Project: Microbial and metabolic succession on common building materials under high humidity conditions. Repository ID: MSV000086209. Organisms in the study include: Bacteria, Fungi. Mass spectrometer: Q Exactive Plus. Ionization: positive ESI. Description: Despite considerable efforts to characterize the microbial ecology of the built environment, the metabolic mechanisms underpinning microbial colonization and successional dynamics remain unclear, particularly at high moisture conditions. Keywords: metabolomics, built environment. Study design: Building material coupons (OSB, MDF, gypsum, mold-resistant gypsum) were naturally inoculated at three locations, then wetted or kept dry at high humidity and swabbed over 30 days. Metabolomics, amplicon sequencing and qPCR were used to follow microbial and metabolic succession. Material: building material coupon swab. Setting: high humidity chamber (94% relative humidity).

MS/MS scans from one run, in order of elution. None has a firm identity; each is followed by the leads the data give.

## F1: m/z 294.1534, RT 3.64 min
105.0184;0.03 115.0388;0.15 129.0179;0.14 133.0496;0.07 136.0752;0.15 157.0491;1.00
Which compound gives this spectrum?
Likely Triethyl citrate, CCOC(=O)CC(O)(CC(=O)OCC)C(=O)OCC (C12H20O7, [M+NH4]+). Class: Carboxylic acids and derivatives.
Structure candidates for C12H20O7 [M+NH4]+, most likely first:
Triethyl citrate, CCOC(=O)CC(O)(CC(=O)OCC)C(=O)OCC: 85%
not listed: 15%
Annotated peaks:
115.0388 C5H7O3+
129.0179 C5H5O4+
133.0496 C5H9O4+
157.0491 C7H9O4+

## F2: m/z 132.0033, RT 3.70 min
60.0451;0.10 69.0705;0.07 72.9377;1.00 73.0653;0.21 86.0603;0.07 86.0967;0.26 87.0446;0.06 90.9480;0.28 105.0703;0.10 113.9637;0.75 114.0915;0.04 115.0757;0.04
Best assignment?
Unknown.

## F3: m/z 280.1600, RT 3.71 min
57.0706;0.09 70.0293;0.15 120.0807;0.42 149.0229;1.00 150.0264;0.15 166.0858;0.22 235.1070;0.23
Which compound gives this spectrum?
By mass alone: 70.0293 C3H4NO+.

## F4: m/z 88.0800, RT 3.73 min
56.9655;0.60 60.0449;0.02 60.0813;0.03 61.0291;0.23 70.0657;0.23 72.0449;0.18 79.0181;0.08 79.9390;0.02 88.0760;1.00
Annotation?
Unknown.

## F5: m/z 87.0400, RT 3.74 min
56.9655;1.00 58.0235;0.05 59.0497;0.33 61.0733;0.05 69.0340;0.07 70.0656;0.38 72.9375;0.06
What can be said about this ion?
Not annotated.

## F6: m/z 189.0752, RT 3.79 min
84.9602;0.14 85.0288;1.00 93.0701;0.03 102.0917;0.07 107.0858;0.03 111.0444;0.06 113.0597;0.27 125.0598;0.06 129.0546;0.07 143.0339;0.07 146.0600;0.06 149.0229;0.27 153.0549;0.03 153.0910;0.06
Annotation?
Ion C8H13O5+, likely [M+H]+ of C8H12O5; structure open.
Annotated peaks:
85.0288 C4H5O2+
111.0444 C6H7O2+ loss of C2H6O3
113.0597 C6H9O2+ loss of C2H4O3
125.0598 C7H9O2+ loss of CH2O2 + H2O
129.0546 C6H9O3+ loss of C2H4O2
143.0339 C6H7O4+ loss of C2H6O

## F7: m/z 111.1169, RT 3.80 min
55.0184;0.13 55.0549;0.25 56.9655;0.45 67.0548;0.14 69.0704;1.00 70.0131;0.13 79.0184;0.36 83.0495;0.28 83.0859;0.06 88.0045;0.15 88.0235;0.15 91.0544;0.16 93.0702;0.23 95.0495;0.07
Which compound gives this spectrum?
Best ion formula, uncertain: C8H15+.

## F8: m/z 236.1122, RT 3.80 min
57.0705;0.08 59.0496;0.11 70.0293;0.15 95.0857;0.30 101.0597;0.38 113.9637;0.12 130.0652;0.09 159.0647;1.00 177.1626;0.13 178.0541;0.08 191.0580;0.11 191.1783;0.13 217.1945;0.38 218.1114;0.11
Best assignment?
Tentatively triacetin, CC(=O)OCC(COC(C)=O)OC(C)=O (C9H14O6, [M+NH4]+).
Structure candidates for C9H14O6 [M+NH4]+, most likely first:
triacetin, CC(=O)OCC(COC(C)=O)OC(C)=O: 51%
1,1-diacetyloxypropan-2-yl acetate, CC(=O)OC(C)C(OC(C)=O)OC(C)=O: 15%
not listed: 34%
Annotated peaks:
57.0705 C4H9+
59.0496 C3H7O+
95.0857 C7H11+
101.0597 C5H9O2+
159.0647 C7H11O4+ loss of C2H7NO2
